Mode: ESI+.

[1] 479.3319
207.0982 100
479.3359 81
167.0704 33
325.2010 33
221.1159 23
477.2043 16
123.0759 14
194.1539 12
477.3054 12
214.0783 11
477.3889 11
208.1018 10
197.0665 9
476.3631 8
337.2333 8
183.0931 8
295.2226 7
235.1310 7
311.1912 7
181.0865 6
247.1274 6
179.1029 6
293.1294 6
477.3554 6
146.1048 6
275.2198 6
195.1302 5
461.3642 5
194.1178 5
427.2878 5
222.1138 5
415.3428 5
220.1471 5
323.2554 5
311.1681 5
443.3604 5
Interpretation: Ion C26H48NaO6+, likely [M+Na]+ of C26H48O6; structure open. This scan alone may not settle the call. RT 430 s.

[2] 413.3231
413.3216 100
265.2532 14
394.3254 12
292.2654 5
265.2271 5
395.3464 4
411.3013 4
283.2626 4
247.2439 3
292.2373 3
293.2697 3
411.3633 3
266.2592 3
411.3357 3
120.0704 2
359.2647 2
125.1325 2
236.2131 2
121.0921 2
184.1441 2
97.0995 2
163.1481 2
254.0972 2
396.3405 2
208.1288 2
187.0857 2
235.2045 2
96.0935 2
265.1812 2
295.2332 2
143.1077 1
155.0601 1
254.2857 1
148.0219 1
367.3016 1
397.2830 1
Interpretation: Low-mass fragments fit 125.1325 C9H17+, 97.0995 C7H13+. No formula scored well. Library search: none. RT 441 s.

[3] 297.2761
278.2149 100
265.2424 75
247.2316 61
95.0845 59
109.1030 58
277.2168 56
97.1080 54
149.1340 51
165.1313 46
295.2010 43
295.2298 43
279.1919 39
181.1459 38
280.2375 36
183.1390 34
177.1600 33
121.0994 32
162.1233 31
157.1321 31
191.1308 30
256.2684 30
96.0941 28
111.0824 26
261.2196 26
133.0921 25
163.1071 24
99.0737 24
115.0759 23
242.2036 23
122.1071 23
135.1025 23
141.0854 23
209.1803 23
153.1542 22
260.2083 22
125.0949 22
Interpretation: Composition C19H37O2+; not identified further. This scan alone may not settle the call. Much of the strong signal is not assigned to this ion. RT 444 s.

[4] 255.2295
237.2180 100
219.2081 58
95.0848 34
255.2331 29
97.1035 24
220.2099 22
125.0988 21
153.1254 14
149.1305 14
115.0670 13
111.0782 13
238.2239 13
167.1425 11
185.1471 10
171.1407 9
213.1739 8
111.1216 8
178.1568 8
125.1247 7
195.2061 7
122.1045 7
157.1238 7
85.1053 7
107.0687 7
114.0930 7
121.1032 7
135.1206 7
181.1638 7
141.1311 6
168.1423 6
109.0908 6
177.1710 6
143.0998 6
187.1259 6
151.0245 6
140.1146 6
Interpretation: Losses from the precursor: H2O to 237.2180, 2 H2O to 219.2081. Fragment formulas: 219.2081 C16H27+, 167.1425 C11H19O+, 157.1238 C9H17O2+, 153.1254 C10H17O+, 95.0848 C7H11+. Ion formula probably C16H31O2+. RT 431 s.

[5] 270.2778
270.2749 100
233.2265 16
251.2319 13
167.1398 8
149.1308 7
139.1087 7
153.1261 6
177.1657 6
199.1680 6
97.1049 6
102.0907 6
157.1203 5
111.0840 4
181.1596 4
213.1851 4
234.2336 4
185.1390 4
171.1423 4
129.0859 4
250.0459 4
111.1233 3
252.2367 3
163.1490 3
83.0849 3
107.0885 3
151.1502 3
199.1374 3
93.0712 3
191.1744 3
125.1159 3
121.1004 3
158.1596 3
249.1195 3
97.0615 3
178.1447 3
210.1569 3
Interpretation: Low-mass fragments fit 83.0849 C6H11+. No formula scored well. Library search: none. RT 445 s.

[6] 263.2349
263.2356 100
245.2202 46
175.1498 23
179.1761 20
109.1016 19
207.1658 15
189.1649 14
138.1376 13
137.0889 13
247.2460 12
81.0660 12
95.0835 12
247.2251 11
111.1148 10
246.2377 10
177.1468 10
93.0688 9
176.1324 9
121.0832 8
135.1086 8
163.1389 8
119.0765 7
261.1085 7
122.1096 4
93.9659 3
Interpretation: Composition C18H31O+; not identified further. This scan alone may not settle the call. RT 438 s.

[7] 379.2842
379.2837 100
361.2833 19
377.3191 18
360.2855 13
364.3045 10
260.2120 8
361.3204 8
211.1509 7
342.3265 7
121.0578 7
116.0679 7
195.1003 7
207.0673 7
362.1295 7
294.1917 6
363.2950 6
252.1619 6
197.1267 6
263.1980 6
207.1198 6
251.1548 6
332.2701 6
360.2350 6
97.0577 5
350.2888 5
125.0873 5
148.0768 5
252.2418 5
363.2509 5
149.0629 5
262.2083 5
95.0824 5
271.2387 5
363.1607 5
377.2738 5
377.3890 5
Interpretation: Ion formula probably C21H40NaO4+. This ion alone may not settle the call. RT 439 s.

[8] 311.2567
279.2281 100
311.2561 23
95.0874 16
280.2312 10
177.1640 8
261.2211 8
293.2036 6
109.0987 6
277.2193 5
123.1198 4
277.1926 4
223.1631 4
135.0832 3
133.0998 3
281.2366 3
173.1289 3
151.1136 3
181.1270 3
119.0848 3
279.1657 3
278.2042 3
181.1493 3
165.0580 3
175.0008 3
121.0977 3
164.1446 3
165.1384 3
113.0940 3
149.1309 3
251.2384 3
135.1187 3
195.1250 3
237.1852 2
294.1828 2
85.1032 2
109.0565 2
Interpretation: Fragment formulas: 277.2193 C18H29O2+, 261.2211 C18H29O+, 177.1640 C13H21+. Ion formula probably C19H35O3+. Much of the strong signal is not assigned to this ion. RT 433 s.

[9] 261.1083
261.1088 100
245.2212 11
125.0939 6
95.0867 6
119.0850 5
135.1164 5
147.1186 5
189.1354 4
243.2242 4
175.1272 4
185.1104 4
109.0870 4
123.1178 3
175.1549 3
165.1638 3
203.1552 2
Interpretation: Ion formula probably C13H18NaO4+. This ion alone may not settle the call. RT 437 s.

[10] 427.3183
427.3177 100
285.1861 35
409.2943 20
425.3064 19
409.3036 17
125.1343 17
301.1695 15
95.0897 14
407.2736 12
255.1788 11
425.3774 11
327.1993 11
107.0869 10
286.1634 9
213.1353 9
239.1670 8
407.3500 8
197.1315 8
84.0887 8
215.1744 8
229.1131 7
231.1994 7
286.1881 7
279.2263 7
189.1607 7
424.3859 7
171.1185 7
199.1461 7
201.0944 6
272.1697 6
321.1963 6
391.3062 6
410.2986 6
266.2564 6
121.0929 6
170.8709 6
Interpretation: Main product ions: 285.1861 C19H25O2+, 125.1343 C9H17+. Ion formula probably C28H43O3+. RT 436 s.

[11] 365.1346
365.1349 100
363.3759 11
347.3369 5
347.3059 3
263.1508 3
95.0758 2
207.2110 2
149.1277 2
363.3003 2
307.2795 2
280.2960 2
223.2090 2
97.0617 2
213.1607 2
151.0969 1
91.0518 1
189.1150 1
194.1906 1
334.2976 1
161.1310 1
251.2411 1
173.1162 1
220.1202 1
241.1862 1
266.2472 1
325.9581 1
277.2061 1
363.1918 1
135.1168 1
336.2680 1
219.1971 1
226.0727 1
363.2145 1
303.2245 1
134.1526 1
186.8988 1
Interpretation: Ion formula probably C20H22NaO5+. This ion alone may not settle the call. RT 443 s.

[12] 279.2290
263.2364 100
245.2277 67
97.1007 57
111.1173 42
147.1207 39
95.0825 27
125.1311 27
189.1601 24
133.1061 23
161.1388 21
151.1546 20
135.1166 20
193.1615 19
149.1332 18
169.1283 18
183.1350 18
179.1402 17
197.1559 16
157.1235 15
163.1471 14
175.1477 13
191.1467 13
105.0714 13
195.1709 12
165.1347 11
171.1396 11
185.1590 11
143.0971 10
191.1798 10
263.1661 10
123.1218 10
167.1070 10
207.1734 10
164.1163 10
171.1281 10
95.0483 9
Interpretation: Low-mass fragments fit 171.1396 C10H19O2+, 125.1311 C9H17+, 111.1173 C8H15+, 97.1007 C7H13+. Tentative formulas, best first: C18H31O2+ (55% of fragment height). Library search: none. RT 439 s.

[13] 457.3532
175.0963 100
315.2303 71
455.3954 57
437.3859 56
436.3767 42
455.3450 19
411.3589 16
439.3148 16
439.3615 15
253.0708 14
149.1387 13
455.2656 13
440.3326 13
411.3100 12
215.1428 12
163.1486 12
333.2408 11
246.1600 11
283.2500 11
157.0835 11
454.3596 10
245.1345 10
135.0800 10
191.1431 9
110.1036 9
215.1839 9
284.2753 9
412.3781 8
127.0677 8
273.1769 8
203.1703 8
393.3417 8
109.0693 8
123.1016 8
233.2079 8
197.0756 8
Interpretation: Losses from the precursor: C2H6O to 411.3100. Low-mass fragments fit 163.1486 C12H19+, 149.1387 C5H17N4O+. No formula scored well. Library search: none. RT 431 s.

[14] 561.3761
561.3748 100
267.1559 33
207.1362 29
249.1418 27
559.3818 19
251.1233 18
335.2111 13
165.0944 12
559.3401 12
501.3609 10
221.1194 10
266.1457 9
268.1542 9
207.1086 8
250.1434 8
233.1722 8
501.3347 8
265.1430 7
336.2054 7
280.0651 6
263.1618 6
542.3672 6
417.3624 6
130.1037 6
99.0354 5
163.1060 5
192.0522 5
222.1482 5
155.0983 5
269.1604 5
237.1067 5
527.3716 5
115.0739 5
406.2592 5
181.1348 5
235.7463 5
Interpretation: Losses from the precursor: C2H4O2 to 501.3609. Low-mass fragments fit 163.1060 C6H15N2O3+. No formula scored well. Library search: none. RT 445 s.

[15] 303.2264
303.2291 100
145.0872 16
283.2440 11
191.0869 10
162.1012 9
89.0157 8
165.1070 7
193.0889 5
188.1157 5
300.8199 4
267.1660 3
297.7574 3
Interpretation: Composition C18H32NaO2+; not identified further. This ion alone may not settle the call. RT 438 s.

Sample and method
Source given for the study: environmental samples
Mass spectrometer: maXis
Study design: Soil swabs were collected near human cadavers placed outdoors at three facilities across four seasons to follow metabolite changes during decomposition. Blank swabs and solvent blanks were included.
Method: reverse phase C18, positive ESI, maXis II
Setting: temperate forest facility
Material: soil swab near human cadaver
Treatment: cadaver decomposition
Study: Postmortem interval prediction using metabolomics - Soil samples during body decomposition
